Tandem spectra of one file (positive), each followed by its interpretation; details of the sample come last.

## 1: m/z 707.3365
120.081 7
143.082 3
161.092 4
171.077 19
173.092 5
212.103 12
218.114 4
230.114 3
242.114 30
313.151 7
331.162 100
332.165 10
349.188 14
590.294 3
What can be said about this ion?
By mass alone: 173.092 C7H13N2O3+, 171.077 C7H11N2O3+, 120.081 C8H10N+. Observed at 2.1 min.

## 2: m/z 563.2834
120.081 25 C8H10N+
171.077 30 C7H11N2O3+
233.129 29 C13H17N2O2+
242.114 100 C10H16N3O4+
261.124 25 C14H17N2O3+
313.187 47 C14H25N4O4+
318.145 36 C16H20N3O4+
341.183 69 C15H25N4O5+
361.188 74 C18H25N4O4+
389.182 56 C19H25N4O5+
416.215 52 C17H30N5O7+
460.256 54 C23H34N5O5+
488.251 29 C24H34N5O6+
563.284 36 C26H39N6O8+ precursor
Best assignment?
C26H39N6O8+; most likely C26H38N6O8 as [M+H]+. No structure assigned. Class: Carboxylic acids and derivatives. Confidence 0.88. Observed at 2.1 min.
Possible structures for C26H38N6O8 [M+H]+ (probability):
0.18 CC(NC(=O)CNC(=O)C1CC(O)CN1C(=O)C(N)Cc1ccccc1)C(=O)NC(C(=O)NCC(=O)O)C(C)C (in silico)
0.82 other

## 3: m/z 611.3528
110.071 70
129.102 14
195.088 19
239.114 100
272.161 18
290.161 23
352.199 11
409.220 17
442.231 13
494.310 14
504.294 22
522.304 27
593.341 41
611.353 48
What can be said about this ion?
Losses from the precursor: H2O to 593.341. By mass alone: 110.071 C5H8N3+. Tentative formulas, best first: C30H48N6NaO6+ 0.15. Observed at 2.1 min.

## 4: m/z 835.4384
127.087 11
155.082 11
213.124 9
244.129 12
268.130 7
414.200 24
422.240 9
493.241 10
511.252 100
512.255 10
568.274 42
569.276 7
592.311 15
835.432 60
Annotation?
By mass alone: 155.082 C7H11N2O2+, 127.087 C6H11N2O+. Observed at 2.1 min.

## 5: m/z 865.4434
127.087 7 C6H11N2O+
155.082 7 C7H11N2O2+
286.177 9
392.194 14
410.204 7
456.246 20
535.288 9
553.299 100
554.302 16
562.263 11
580.273 15
610.320 30
790.411 15 C36H56N9O11+
865.443 91 C38H61N10O13+ precursor
Identity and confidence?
Ion formula probably C38H61N10O13+. Confidence 0.64. Observed at 2.1 min.

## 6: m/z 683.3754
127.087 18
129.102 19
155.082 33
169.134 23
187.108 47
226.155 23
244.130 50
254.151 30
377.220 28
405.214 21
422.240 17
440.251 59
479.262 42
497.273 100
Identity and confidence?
By mass alone: 169.134 C9H17N2O+, 155.082 C7H11N2O2+, 127.087 C6H11N2O+. Observed at 2.2 min.

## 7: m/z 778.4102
127.087 9 C6H11N2O+
155.082 11 C7H11N2O2+
187.108 13 C8H15N2O3+
268.129 7 C12H18N3O4+
325.151 11
357.177 23
394.245 10
422.240 11
454.230 100
455.233 13
511.252 42 C22H35N6O8+
512.255 7
592.310 13
778.411 50 C35H56N9O11+ precursor
Annotation?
C35H56N9O11+; most likely C35H55N9O11 as [M+H]+. No structure assigned. Confidence 0.70. Observed at 2.2 min.
Possible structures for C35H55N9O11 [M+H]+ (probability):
0.11 CC(C)CC(NC(=O)C1CCCN1C(=O)CN)C(=O)NCC(=O)N1CCCC1C(=O)N1CC(O)CC1C(=O)NCC(=O)N1CCCC1C(=O)NC(C)C(=O)O (in silico)
0.89 other

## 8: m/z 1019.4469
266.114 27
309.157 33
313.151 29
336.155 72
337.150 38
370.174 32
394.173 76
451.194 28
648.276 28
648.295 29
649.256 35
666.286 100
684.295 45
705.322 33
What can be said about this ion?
Unknown. Observed at 2.2 min.

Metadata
Organism or sample type: Pseudomonas sp. OV508
Acquired on: Q Exactive
Strain: Pseudomonas sp. OV508
Method: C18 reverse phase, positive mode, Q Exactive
Material: culture supernatant
Medium: R2A
Extract: methanol-water (1:1)
Study: Populus trees 153 microbial isolates
